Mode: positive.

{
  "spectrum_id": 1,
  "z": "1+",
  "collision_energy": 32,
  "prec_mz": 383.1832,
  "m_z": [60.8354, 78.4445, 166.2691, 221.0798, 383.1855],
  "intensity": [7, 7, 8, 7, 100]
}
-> The ion is C21H28NaO5+. This ion alone may not settle the call. Elutes at 624 s.

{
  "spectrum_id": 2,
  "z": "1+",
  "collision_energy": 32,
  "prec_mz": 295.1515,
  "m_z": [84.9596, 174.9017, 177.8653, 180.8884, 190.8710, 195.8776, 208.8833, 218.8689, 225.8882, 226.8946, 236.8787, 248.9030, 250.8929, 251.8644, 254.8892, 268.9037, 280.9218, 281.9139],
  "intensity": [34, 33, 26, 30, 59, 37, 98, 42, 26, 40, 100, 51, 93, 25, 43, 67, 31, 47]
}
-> Reads as inorganic or metal-containing ion. (p = 0.80) The spectrum may be mixed. Elutes at 624 s.

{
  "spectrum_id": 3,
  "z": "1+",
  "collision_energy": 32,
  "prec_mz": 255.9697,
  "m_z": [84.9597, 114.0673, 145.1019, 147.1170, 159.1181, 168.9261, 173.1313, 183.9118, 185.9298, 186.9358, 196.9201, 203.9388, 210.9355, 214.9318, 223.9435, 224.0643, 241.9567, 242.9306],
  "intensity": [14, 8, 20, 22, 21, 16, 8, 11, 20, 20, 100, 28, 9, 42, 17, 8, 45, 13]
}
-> Reads as inorganic or metal-containing ion. (p = 0.80). Elutes at 625 s.

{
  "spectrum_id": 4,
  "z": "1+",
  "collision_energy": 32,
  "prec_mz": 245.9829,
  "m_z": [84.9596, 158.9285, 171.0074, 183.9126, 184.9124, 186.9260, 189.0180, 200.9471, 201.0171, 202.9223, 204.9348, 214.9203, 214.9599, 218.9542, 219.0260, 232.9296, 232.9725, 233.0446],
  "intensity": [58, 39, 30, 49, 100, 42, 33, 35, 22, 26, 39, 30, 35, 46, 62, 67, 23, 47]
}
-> Reads as inorganic or metal-containing ion. (p = 0.65). Elutes at 625 s.

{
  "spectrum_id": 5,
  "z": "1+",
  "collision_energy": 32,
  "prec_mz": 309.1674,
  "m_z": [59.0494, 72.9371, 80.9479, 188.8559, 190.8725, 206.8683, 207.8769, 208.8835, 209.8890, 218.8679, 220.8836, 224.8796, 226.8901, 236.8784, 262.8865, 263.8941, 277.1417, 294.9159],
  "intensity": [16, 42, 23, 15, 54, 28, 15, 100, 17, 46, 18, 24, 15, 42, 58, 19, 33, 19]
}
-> Precursor loses CH4O to 277.1417. Low-mass fragments fit 59.0494 C3H7O+. Formula: undetermined. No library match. The spectrum may be mixed. Elutes at 625 s.

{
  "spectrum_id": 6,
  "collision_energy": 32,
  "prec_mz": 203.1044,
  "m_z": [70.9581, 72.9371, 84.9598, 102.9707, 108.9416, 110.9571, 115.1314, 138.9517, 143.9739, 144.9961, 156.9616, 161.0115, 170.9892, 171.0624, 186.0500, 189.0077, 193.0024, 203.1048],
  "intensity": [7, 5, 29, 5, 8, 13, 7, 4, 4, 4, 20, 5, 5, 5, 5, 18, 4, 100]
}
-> Formula: undetermined. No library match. The spectrum may be mixed. Elutes at 627 s.

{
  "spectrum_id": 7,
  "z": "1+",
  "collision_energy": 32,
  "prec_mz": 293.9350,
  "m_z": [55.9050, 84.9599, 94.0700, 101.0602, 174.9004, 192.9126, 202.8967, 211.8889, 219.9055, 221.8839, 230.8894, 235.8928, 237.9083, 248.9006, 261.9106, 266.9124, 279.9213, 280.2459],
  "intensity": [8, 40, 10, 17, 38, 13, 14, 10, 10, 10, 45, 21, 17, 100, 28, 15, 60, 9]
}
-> Reads as inorganic or metal-containing ion. (p = 0.80). Elutes at 630 s.

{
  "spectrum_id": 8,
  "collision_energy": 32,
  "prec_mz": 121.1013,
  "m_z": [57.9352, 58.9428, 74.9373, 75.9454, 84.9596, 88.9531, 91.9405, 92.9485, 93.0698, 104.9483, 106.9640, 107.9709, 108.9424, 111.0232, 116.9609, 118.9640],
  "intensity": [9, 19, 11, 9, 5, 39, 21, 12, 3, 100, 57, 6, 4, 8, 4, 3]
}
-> Reads as inorganic or metal-containing ion. (p = 0.80) The spectrum may be mixed. Elutes at 634 s.

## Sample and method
Source: Homo sapiens
Acquired on: Thermo Q Exactive HF-X Orbitrap
Run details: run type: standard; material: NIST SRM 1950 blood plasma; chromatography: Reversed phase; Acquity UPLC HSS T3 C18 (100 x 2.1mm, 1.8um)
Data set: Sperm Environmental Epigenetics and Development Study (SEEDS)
